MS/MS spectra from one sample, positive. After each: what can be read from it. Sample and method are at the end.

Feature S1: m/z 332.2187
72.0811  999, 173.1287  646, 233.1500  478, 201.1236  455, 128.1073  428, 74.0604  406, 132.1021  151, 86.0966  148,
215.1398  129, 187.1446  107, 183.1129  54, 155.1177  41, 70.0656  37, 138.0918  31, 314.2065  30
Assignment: Ion C15H30N3O5+, likely [M+H]+ of C15H29N3O5; structure open. Class: Polypeptides. Observed at 2.3 min.
Possible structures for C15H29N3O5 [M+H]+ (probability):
Val-Thr-Leu, CC(C)CC(NC(=O)C(NC(=O)C(N)C(C)C)C(C)O)C(=O)O, p=0.16
Val-Thr-Ile, CCC(C)C(NC(=O)C(NC(=O)C(N)C(C)C)C(C)O)C(=O)O, p=0.06
something else, p=0.78
Assigned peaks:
m/z 233.1500 C10H21N2O4+ loss of C5H9NO
m/z 215.1398 C10H19N2O3+ loss of C5H11NO2
m/z 201.1236 C9H17N2O3+ loss of C6H13NO2
m/z 187.1446 C9H19N2O2+ loss of C6H11NO3
m/z 183.1129 C9H15N2O2+ loss of C6H15NO3
m/z 173.1287 C8H17N2O2+ loss of C7H13NO3
m/z 155.1177 C8H15N2O+ loss of C7H15NO4
m/z 132.1021 C6H14NO2+
m/z 128.1073 C7H14NO+
m/z 86.0966 C5H12N+
m/z 74.0604 C3H8NO+
m/z 72.0811 C4H10N+

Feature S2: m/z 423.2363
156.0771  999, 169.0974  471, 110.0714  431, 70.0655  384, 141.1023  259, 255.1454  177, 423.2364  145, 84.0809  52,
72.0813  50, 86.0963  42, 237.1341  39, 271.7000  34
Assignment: Ion C19H31N6O5+, likely [M+H]+ of C19H30N6O5; structure open. Class: Polypeptides. Observed at 2.4 min.
Possible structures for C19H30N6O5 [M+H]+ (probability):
CC(NC(=O)C1CCCN1)C(=O)NC(C(=O)NC(Cc1cnc[nH]1)C(=O)O)C(C)C (in silico), p=0.13
CC(N)C(=O)N1CCCC1C(=O)NC(C(=O)NC(Cc1cnc[nH]1)C(=O)O)C(C)C (in silico), p=0.08
something else, p=0.79
Assigned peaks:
m/z 423.2364 C19H31N6O5+ (precursor)
m/z 255.1454 C11H19N4O3+ loss of C8H12N2O2
m/z 169.0974 C8H13N2O2+
m/z 156.0771 C6H10N3O2+
m/z 141.1023 C7H13N2O+
m/z 110.0714 C5H8N3+
m/z 86.0963 C5H12N+
m/z 84.0809 C5H10N+
m/z 72.0813 C4H10N+
m/z 70.0655 C4H8N+

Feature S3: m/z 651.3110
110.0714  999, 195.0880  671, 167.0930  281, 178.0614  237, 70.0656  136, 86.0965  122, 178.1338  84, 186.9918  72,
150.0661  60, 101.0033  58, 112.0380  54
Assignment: Ion formula probably C28H48KN6O9+. Another ion of the same compound would help confirm this. Observed at 2.5 min.
Assigned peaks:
m/z 195.0880 C8H11N4O2+
m/z 178.1338 C10H16N3+
m/z 178.0614 C8H8N3O2+
m/z 167.0930 C7H11N4O+
m/z 150.0661 C7H8N3O+
m/z 110.0714 C5H8N3+
m/z 86.0965 C5H12N+
m/z 70.0656 C4H8N+

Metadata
Organism or sample type: Mus musculus
Mass spectrometer: Q Exactive
Preparation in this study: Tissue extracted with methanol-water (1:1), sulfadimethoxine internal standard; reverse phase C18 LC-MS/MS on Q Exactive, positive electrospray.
Material: liver
Extract: methanol-water (1:1)
Method: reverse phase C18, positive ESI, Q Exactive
Project: ABX 3D Mouse Plates 1-16
Keywords: 3DMouse
MassIVE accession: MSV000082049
